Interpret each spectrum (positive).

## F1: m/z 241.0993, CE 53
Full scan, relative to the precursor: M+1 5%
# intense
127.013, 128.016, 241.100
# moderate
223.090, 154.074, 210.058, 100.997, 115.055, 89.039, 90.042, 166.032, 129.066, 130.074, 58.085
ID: Tentative composition C11H15N2O4+. The selected precursor is its M+2 isotope peak. Observed at 261 s.

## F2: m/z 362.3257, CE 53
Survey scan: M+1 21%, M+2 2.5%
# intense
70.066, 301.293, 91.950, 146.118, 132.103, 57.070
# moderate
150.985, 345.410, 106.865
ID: Ion formula C20H44NO4+; adduct and structure open. This scan alone may not settle the call. Much of the strong signal is not assigned to this ion. Observed at 261 s.

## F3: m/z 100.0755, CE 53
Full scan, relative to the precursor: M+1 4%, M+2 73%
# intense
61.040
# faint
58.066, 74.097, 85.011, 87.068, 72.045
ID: Tentative composition C5H10NO+. This scan alone may not settle the call. Much of the strong signal is not assigned to this ion. Observed at 270 s.

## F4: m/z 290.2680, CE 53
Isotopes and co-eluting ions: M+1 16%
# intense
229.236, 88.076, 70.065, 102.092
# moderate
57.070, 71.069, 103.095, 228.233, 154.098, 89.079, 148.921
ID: Tentative composition C16H36NO3+. Observed at 274 s.
Fragment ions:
  57.070 = C4H9+
  228.233 = C14H30NO+

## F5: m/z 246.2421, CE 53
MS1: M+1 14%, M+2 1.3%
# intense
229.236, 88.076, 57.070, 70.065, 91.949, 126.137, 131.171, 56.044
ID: Ion formula C14H32NO2+; adduct and structure open. Much of the strong signal is not assigned to this ion. Observed at 274 s.

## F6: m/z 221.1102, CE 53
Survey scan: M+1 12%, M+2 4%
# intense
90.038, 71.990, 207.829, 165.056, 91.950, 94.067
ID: [M+H]+ of C12H16N2S; best candidate, uncertain: Xylazine, Cc1cccc(C)c1NC1=NCCCS1. Much of the strong signal is not assigned to this ion. Observed at 275 s.

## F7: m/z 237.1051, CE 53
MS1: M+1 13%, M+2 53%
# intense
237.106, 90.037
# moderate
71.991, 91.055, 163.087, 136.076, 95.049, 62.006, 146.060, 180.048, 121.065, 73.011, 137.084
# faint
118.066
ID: [M+H]+ of C12H16N2OS; a weak lead is 4-(5,6-dihydro-4H-1,3-thiazin-2-ylamino)-3,5-dimethylphenol, Cc1cc(O)cc(C)c1NC1=NCCCS1 or something close to it. Observed at 277 s.
Structure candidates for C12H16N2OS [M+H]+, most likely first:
  4-(5,6-dihydro-4H-1,3-thiazin-2-ylamino)-3,5-dimethylphenol, Cc1cc(O)cc(C)c1NC1=NCCCS1: 41%
  3-(5,6-dihydro-4H-1,3-thiazin-2-ylamino)-2,4-dimethylphenol, Cc1ccc(O)c(C)c1NC1=NCCCS1: 14%
  something else: 45%
Fragment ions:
  62.006 = CH4NS+
  71.991 = C2H2NS+
  73.011 = C3H5S+
  90.037 = C3H8NS+
  91.055 = C7H7+
  95.049 = C6H7O+
  118.066 = C8H8N+
  121.065 = C8H9O+
  136.076 = C8H10NO+
  137.084 = C8H11NO+•
  146.060 = C9H8NO+
  163.087 = C9H11N2O+
  180.048 = C9H10NOS+
  237.106 = C12H17N2OS+ precursor

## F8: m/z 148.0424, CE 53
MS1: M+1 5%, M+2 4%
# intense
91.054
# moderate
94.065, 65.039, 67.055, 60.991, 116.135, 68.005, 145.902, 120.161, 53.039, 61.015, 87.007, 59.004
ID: Ion formula C5H10NO2S+; adduct and structure open. This scan alone may not settle the call. Much of the strong signal is not assigned to this ion. Observed at 278 s.

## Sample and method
Sample origin: Rattus norvegicus
Instrument: Thermo Q Exactive Orbitrap
This injection: health: control (group housed); treatment: vehicle (saline); material: serum; time: 3 weeks treatment; group: Control
Dataset: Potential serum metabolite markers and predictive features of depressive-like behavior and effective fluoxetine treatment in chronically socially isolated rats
